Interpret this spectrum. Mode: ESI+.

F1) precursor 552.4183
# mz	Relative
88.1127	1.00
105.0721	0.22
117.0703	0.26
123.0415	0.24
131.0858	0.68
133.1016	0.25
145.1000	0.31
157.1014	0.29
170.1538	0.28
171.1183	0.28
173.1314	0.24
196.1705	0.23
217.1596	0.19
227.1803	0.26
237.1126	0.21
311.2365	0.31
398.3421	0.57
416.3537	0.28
Candidate ion formulas, none certain: C32H59NO4P+ 0.67. If right, neutral C32H58NO4P, [M+H]+. Assuming C32H59NO4P+: peaks explained: 398.3421 C27H44NO+, 311.2365 C15H36O4P+, 227.1803 C17H23+, 217.1596 C15H21O+, 196.1705 C12H22NO+, 170.1538 C10H20NO+, 157.1014 C12H13+, 133.1016 C10H13+, 131.0858 C10H11+, 117.0703 C9H9+, 88.1127 C5H14N+. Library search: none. tR 10.0 min.

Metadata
Instrument: maXis
Sample metadata: material: synthetic N-acyl amide mixture from C22:4 fatty acid; run type: standard; method: LC-MS/MS positive mode, maXis Q-ToF
Study: Synthetic mixtures of acyl amides
Tags: acyl amides, lipid
